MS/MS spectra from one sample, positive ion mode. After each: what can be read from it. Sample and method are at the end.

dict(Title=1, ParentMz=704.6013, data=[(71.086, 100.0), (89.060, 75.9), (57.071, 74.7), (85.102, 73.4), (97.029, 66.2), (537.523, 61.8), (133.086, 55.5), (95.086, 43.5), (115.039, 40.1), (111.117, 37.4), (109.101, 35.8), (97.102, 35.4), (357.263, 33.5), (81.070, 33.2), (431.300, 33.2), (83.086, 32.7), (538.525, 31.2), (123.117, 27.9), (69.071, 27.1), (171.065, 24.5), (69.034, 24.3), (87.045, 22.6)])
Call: Likely formula C40H78O8 ([M+NH4]+, ion C40H82NO8+). (p = 0.79). Eluted at 21.1 min.
Peak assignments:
- 357.263: C20H37O5+
- 171.065: C8H11O4+
- 123.117: C9H15+
- 115.039: C5H7O3+
- 111.117: C8H15+
- 109.101: C8H13+
- 97.102: C7H13+
- 97.029: C5H5O2+
- 95.086: C7H11+
- 87.045: C4H7O2+
- 85.102: C6H13+
- 83.086: C6H11+
- 81.070: C6H9+
- 71.086: C5H11+
- 69.071: C5H9+
- 69.034: C4H5O+
- 57.071: C4H9+

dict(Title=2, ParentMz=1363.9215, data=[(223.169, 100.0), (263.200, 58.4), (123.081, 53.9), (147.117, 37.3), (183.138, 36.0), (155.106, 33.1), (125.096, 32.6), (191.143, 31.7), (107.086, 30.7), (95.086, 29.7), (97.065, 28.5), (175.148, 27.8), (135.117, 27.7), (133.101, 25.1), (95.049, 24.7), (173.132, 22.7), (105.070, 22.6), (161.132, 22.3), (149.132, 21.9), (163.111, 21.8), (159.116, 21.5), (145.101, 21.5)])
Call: Best ion formula, uncertain: C76H131O20+. This ion alone may not settle the call. (p = 0.75). Eluted at 21.1 min.
Peak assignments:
- 159.116: C12H15+
- 155.106: C9H15O2+
- 149.132: C11H17+
- 147.117: C11H15+
- 145.101: C11H13+
- 135.117: C10H15+
- 133.101: C10H13+
- 125.096: C8H13O+
- 123.081: C8H11O+
- 107.086: C8H11+
- 105.070: C8H9+
- 97.065: C6H9O+
- 95.086: C7H11+
- 95.049: C6H7O+

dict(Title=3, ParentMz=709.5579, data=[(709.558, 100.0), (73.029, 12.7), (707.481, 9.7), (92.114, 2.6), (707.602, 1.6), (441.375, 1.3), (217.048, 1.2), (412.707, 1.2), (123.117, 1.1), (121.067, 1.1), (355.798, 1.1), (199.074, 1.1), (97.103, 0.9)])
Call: Best ion formula, uncertain: C40H78NaO8+. This ion alone may not settle the call. Eluted at 21.1 min.

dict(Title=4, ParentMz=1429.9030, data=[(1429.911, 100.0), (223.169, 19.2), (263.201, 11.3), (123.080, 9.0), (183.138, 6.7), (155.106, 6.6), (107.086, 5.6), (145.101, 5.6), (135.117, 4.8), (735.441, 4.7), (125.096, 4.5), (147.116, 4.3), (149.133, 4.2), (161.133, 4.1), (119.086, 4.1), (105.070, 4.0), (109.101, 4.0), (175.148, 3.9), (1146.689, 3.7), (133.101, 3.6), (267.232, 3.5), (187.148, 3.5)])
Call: Best ion formula, uncertain: C78H134KO20+. This ion alone may not settle the call. (p = 0.63). Eluted at 21.2 min.
Peak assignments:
- 1429.911: C78H134KO20+ precursor
- 1146.689: C61H103KO17+•
- 267.232: C17H31O2+
- 263.201: C17H27O2+
- 183.138: C11H19O2+
- 175.148: C13H19+
- 161.133: C12H17+
- 155.106: C9H15O2+
- 149.133: C11H17+
- 145.101: C11H13+
- 135.117: C10H15+
- 133.101: C10H13+
- 125.096: C8H13O+
- 123.080: C8H11O+
- 119.086: C9H11+
- 109.101: C8H13+
- 107.086: C8H11+
- 105.070: C8H9+

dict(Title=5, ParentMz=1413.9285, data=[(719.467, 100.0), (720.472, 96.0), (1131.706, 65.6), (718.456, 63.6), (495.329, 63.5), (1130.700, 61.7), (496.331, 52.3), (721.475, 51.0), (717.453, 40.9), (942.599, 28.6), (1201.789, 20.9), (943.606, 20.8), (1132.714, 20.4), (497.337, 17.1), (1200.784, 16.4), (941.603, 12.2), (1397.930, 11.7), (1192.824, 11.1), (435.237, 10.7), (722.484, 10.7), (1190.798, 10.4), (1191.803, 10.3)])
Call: Best ion formula, uncertain: C78H134NaO20+. (p = 0.75). Eluted at 21.0 min.
Peak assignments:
- 1200.784: C64H112O20+•
- 1190.798: C63H114O20+•
- 943.606: C50H87O16+
- 942.599: C50H86O16+•
- 496.331: C33H45NaO2+•
- 495.329: C35H43O2+
- 435.237: C22H36NaO7+

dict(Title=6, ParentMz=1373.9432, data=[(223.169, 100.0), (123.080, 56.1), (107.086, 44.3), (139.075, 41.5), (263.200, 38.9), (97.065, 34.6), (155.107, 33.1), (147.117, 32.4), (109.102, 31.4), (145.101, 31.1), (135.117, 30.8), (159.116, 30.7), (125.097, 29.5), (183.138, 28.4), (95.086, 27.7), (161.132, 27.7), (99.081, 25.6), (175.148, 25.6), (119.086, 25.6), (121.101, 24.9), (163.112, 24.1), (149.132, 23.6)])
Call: Best ion formula, uncertain: C78H133O19+. (p = 0.68). Eluted at 21.2 min.
Ranked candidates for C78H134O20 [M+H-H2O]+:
- COC1CC(C)OC(CCC(C)C(O)C(C)C2OC(=O)C=CC(C)=CCC(O)CC3CCCC(CC(OC)C(C)C(O)CC(O)C(C)C(C(C)C(O)C(C)CCC4CC(OC)CC(C)O4)OC(=O)C=CC(C)=CCC(O)CC4C=CCC(CC(OC)C(C)C(O)CC(O)C2C)O4)O3)C1: 16%
- not listed: 84%
Peak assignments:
- 175.148: C13H19+
- 163.112: C11H15O+
- 161.132: C12H17+
- 155.107: C9H15O2+
- 149.132: C11H17+
- 147.117: C11H15+
- 139.075: C8H11O2+
- 135.117: C10H15+
- 125.097: C8H13O+
- 123.080: C8H11O+
- 121.101: C9H13+
- 119.086: C9H11+
- 109.102: C8H13+
- 107.086: C8H11+
- 99.081: C6H11O+
- 97.065: C6H9O+
- 95.086: C7H11+

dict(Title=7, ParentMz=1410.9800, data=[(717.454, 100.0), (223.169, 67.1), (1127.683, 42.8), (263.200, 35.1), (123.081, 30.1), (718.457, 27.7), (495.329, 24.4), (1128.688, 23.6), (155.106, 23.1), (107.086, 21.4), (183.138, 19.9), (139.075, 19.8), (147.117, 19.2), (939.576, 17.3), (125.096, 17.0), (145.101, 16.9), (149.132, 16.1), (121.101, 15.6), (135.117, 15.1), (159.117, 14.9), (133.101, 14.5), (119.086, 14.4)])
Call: Small ions: 149.132 C11H17+, 145.101 C11H13+, 133.101 C10H13+, 121.101 C9H13+, 119.086 C9H11+, 107.086 C8H11+. Eluted at 21.0 min.

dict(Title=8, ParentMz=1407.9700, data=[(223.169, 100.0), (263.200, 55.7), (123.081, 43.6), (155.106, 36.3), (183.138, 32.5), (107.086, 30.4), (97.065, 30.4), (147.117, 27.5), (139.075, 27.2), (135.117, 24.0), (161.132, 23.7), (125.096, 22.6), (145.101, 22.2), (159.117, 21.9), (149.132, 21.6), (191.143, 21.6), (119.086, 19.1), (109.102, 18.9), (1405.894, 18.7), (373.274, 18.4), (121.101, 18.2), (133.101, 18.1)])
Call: Small ions: 149.132 C11H17+, 145.101 C11H13+, 135.117 C10H15+, 133.101 C10H13+, 121.101 C9H13+, 119.086 C9H11+, 109.102 C8H13+, 107.086 C8H11+, 97.065 C6H9O+. Eluted at 21.2 min.

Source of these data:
Organism: Theonella swinhoei
Mass spectrometer: Q Exactive
Preparation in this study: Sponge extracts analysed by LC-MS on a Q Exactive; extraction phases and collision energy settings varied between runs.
This injection: material: sponge tissue
Study: Theonella swinhoei (white chemotype)
